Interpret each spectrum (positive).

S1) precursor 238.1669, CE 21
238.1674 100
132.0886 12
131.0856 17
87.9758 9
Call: Ion formula C18H21+; adduct and structure open. What was isolated is the M+1 isotope of that ion. tR 25.5 min.

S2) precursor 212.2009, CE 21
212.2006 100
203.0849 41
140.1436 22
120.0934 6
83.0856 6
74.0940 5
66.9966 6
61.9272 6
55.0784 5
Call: Best ion formula, uncertain: C13H26NO+. A better scan would help confirm this. tR 25.4 min.

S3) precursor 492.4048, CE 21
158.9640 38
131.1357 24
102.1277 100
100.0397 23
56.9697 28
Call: Tentatively CCCCCCNC(=O)CCC(C)C1CCC2C3C(O)CC4CC(O)CCC4(C)C3CC(O)C12C or a related isomer (C30H53NO4, [M+H]+). A better scan would help confirm this. (p = 0.67). tR 25.5 min.
Annotated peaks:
  102.1277: C6H16N+
  100.0397: C4H6NO2+
Chance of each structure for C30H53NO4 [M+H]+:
  CCCCCCNC(=O)CCC(C)C1CCC2C3C(O)CC4CC(O)CCC4(C)C3CC(O)C12C, p=0.36
  CCCCCCNC(=O)CCC(C)C1CCC2C3C(O)C(O)C4CC(O)CCC4(C)C3CCC12C (in silico), p=0.05
  other, p=0.59

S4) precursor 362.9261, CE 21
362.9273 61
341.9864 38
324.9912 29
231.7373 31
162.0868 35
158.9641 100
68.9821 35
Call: Reads as inorganic or metal-containing ion. (p = 0.65). tR 25.4 min.

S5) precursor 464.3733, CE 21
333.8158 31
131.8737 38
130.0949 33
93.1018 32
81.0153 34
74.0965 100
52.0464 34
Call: Best ion formula, uncertain: C28H50NO4+. Some main peaks are unassigned, so the spectrum may be mixed. tR 25.5 min.

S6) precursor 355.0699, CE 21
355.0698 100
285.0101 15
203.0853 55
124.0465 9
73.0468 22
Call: Reads as siloxane background ion. A better scan would help confirm this. (p = 0.93). tR 25.4 min.

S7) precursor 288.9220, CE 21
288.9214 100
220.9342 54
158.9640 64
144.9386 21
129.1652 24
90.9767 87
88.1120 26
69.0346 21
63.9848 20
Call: Reads as inorganic or metal-containing ion. (p = 0.80). tR 25.5 min.

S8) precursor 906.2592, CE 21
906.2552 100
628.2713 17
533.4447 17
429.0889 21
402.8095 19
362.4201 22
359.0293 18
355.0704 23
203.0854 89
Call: Reads as siloxane background ion. (p = 0.95). tR 25.5 min.

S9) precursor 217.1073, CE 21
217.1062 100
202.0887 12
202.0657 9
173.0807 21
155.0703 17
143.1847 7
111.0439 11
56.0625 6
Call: Best ion formula, uncertain: C10H17O5+. The call may need more than this one scan. (p = 0.76). tR 25.5 min.
Annotated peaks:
  217.1062: precursor
  173.0807: C8H13O4+
  155.0703: C8H11O3+
  111.0439: C6H7O2+
Chance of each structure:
  bis(2-hydroxyethyl) hexanedioate, O=C(CCCCC(=O)OCCO)OCCO as [M+H-H2O]+, p=0.10
  Lactone G (AA-DEG), O=C1CCCCC(=O)OCCOCCO1 as [M+H]+, p=0.10
  6-[2-(2-hydroxyethoxy)ethoxy]-6-oxohexanoic acid, O=C(O)CCCCC(=O)OCCOCCO as [M+H-H2O]+, p=0.07
  other, p=0.73

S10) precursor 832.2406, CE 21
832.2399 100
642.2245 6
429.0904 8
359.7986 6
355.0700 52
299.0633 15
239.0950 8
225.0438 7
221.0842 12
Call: Reads as siloxane background ion. (p = 0.95). tR 25.5 min.

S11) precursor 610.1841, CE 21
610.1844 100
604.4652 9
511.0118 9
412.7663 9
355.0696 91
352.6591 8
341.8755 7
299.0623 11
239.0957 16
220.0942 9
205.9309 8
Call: Reads as siloxane background ion. A better scan would help confirm this. (p = 0.93). tR 25.5 min.

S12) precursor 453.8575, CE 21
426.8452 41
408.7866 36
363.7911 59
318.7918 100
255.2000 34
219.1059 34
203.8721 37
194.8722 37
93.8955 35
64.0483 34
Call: Reads as inorganic or metal-containing ion. (p = 0.65) The spectrum may be mixed. tR 25.5 min.

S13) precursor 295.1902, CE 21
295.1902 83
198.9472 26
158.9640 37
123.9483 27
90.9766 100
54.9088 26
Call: Best ion formula, uncertain: C17H27O4+. This ion alone may not settle the call. Some main peaks are unassigned, so the spectrum may be mixed. The spectrum may be mixed. tR 25.5 min.

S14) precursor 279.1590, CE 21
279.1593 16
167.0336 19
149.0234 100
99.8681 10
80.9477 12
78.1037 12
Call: Ion C16H23O4+, likely [M+H]+ of C16H22O4; structure open. Likely class: Benzene and substituted derivatives. (p = 0.71). tR 25.5 min.
Annotated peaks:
  279.1593: precursor
  167.0336: C8H7O4+
  149.0234: C8H5O3+
Chance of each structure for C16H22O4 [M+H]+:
  O=C1CCC2(CC1)OOC1(O2)C2CC3CC(C2)CC1C3, p=0.08
  Diisobutyl phthalate, CC(C)COC(=O)c1ccccc1C(=O)OCC(C)C, p=0.05
  Dibutyl phthalate, CCCCOC(=O)c1ccccc1C(=O)OCCCC, p=0.03
  other, p=0.84

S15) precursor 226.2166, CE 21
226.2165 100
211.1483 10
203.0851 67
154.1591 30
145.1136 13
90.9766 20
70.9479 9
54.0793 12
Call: Best ion formula, uncertain: C14H28NO+. A better scan would help confirm this. tR 25.5 min.

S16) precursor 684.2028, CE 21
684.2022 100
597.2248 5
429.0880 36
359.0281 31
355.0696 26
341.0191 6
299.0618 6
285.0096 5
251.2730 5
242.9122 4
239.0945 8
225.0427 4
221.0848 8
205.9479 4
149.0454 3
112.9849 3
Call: Reads as siloxane background ion. (p = 0.95). tR 25.5 min.

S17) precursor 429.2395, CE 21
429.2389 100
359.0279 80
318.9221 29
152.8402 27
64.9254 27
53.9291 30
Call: Reads as siloxane background ion. A better scan would help confirm this. (p = 0.93). tR 25.5 min.

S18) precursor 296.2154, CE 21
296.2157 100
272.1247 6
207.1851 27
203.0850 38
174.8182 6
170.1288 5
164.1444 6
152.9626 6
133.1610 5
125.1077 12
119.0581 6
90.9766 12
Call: No confident formula. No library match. tR 25.5 min.

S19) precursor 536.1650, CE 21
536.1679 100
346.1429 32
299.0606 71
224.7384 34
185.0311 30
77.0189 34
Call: Reads as siloxane background ion. A better scan would help confirm this. (p = 0.93). tR 25.5 min.

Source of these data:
Sample origin: Homo sapiens; human cytomegalovirus
Acquired on: Thermo Orbitrap Exploris 240
Method: positive mode, reversed phase C18
Treatment: HCMV infection with vehicle (water)
Material: cultured primary fibroblast cells
Time: 72 hours post infection
Strain: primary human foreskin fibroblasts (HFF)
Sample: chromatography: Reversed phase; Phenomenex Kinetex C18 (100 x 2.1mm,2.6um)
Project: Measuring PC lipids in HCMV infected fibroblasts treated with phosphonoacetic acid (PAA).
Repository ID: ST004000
